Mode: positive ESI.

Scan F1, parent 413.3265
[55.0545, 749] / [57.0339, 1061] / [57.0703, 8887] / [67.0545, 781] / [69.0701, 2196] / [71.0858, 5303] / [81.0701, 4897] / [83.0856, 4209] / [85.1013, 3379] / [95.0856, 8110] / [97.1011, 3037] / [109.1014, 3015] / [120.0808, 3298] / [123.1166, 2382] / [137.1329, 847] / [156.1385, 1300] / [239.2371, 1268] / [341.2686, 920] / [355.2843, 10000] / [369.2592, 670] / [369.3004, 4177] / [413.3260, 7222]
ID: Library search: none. Formula: undetermined. Low-mass fragments fit 156.1385 C9H18NO+, 137.1329 C10H17+, 123.1166 C9H15+, 120.0808 C8H10N+, 109.1014 C8H13+, 97.1011 C7H13+, 95.0856 C7H11+, 85.1013 C6H13+, 83.0856 C6H11+, 81.0701 C6H9+, 71.0858 C5H11+, 69.0701 C5H9+, 67.0545 C5H7+, 57.0703 C4H9+, 57.0339 C3H5O+, 55.0545 C4H7+. Possible markers: 120.0808 (phenylalanine immonium). tR 8.7 min.

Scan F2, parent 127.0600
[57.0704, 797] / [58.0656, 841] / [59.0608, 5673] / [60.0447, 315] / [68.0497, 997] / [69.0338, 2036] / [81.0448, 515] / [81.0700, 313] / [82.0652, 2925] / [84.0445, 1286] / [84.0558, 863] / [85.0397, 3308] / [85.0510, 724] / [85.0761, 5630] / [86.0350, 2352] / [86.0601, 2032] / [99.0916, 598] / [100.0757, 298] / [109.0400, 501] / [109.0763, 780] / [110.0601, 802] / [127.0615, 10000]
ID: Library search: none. Formula: undetermined. Low-mass fragments fit 85.0397 C3H5N2O+, 84.0558 C3H6N3+, 84.0445 C4H6NO+, 81.0448 C4H5N2+, 60.0447 C2H6NO+, 59.0608 C2H7N2+, 58.0656 C3H8N+, 57.0704 C4H9+. Possible markers: 84.0445 (glutamate or glutamine fragment). tR 8.7 min.

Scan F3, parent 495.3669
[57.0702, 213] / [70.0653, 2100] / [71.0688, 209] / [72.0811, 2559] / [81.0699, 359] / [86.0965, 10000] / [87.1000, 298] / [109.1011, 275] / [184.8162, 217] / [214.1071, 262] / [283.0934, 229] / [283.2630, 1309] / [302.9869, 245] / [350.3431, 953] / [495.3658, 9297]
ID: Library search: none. Formula: undetermined. Low-mass fragments fit 86.0965 C5H12N+, 72.0811 C4H10N+, 70.0653 C4H8N+. Possible markers: 86.0965 (leucine or isoleucine immonium), 70.0653 (proline immonium). tR 8.8 min.

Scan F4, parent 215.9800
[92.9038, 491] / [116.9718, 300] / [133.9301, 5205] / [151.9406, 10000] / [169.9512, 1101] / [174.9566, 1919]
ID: Reads as inorganic or metal-containing ion. tR 8.8 min.

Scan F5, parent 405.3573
[57.0704, 10000] [C4H9+] / [59.0497, 4246] [C3H7O+] / [69.0702, 1262] [C5H9+] / [71.0857, 9160] [C5H11+] / [81.0706, 641] [C6H9+] / [85.1012, 7588] [C6H13+] / [87.0805, 3074] [C5H11O+] / [89.0596, 771] / [95.0859, 801] [C7H11+] / [97.1012, 801] [C7H13+] / [99.1166, 872] [C7H15+] / [103.0752, 3325] [C5H11O2+] / [149.1327, 724] [C11H17+] / [226.1782, 635] / [248.1620, 969] / [266.1714, 1123] / [271.2622, 1050] [C17H35O2+] / [307.9693, 661] / [347.1640, 755] / [360.3235, 986] / [365.1770, 4028] / [379.1557, 3833]
ID: Ion C23H49O5+, likely [M+H]+ of C23H48O5; structure open. tR 8.8 min.

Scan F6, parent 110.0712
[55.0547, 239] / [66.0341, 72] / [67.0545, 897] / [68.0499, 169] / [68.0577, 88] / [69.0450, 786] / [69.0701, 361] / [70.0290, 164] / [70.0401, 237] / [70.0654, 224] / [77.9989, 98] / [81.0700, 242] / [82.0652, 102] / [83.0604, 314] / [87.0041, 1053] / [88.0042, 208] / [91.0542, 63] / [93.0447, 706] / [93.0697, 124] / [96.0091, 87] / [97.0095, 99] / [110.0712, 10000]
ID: Ion formula C5H8N3+; adduct and structure open. tR 8.8 min.

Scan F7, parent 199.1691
[55.0547, 5015] [C4H7+] / [57.0704, 3989] [C4H9+] / [67.0546, 1667] [C5H7+] / [69.0702, 8374] [C5H9+] / [71.0858, 2480] [C5H11+] / [74.0967, 5605] / [81.0700, 5063] [C6H9+] / [83.0856, 10000] [C6H11+] / [91.0542, 6714] [C7H7+] / [93.0697, 2510] [C7H9+] / [95.0854, 3503] [C7H11+] / [97.0647, 3020] [C6H9O+] / [97.1012, 7554] [C7H13+] / [100.0756, 2087] / [107.0855, 5698] [C8H11+ (loss of C4H12O2)] / [117.9594, 1595] / [121.1011, 3547] [C9H13+ (loss of C3H10O2)] / [125.0962, 2502] [C8H13O+ (loss of C4H10O)] / [139.1118, 2834] [C9H15O+ (loss of C3H8O)] / [158.1540, 5322] / [163.1481, 9331] [C12H19+ (loss of 2 H2O)] / [181.1586, 3391] [C12H21O+ (loss of H2O)]
ID: [M+H]+ of C12H22O2; a weak lead is 5-Dodecanolide, CCCCCCCC1CCCC(=O)O1 or something close to it. tR 8.8 min.
Candidates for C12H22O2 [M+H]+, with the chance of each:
5-Dodecanolide, CCCCCCCC1CCCC(=O)O1 (14%)
gamma-Dodecalactone, CCCCCCCCC1CCC(=O)O1 (8%)
5-heptyl-3-methyloxolan-2-one, CCCCCCCC1CC(C)C(=O)O1 (5%)
7-Hexyloxepan-2-one, CCCCCCC1CCCCC(=O)O1 (5%)
not listed (68%)

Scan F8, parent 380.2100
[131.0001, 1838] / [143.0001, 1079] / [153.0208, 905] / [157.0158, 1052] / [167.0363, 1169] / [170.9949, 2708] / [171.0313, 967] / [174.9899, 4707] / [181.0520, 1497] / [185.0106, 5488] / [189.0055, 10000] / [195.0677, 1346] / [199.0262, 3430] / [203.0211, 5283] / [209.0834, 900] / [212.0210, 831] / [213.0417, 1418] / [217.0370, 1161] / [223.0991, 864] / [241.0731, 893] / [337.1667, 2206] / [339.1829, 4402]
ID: Reads as metal adduct ion. tR 8.8 min.

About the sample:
Source: Escherichia coli
Mass spectrometer: Q Exactive
Preparation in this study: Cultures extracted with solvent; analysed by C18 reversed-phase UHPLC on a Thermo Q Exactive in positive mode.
Method: C18 RP-UHPLC positive, Q Exactive
Dataset: cheese cultures - Jan 2018
